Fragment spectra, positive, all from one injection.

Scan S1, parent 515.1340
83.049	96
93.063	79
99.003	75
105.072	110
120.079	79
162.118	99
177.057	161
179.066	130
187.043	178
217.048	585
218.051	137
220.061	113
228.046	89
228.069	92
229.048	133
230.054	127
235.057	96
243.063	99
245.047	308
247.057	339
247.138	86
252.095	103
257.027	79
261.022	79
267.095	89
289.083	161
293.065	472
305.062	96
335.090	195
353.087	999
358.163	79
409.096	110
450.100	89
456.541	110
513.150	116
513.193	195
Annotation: Tentative composition C22H27O14+. A better scan would help confirm this. Estimated probability 0.86. Retention 1.9 min.
Peak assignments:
  83.049: C5H7O+
  187.043: C4H11O8+
  217.048: C12H9O4+
  229.048: C13H9O4+
  243.063: C14H11O4+
  247.057: C13H11O5+
  257.027: C10H9O8+
  261.022: C9H9O9+
  289.083: C19H13O3+
  293.065: C14H13O7+
  305.062: C15H13O7+
  335.090: C20H15O5+
  353.087: C16H17O9+
  409.096: C15H21O13+

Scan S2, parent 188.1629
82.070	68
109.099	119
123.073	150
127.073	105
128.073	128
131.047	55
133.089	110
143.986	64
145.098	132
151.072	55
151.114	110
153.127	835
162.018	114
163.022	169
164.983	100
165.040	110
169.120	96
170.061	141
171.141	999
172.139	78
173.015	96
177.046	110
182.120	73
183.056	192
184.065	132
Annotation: Composition C10H22NO2+; not identified further. A better scan would help confirm this. Much of the strong signal is not assigned to this ion. Retention 3.3 min.

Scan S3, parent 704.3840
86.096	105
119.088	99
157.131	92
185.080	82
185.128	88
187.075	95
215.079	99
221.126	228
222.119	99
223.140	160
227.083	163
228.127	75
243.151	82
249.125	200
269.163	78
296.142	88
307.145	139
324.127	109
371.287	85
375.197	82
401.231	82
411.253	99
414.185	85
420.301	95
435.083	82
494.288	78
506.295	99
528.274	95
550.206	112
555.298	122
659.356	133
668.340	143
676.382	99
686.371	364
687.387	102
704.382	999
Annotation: Losses from the precursor: H2O to 686.371, CH3NO to 659.356. Small ions: 86.096 C5H12N+. Commonly read as 86.096 (leucine or isoleucine immonium), though other structures fit. Tentative formulas, best first: C38H58NO9S+ 0.09. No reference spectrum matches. Retention 4.5 min.

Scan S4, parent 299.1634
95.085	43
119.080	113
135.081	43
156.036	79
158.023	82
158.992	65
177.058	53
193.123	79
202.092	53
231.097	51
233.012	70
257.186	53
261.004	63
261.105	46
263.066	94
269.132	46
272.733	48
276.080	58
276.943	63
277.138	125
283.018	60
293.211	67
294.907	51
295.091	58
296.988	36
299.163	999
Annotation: Tentative composition C17H24NaO3+. This ion alone may not settle the call. Retention 6.9 min.

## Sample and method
Sample origin: Citrus sinensis
Instrument: maXis 4G
Extract: ethanol (100%)
Material: leaf
Data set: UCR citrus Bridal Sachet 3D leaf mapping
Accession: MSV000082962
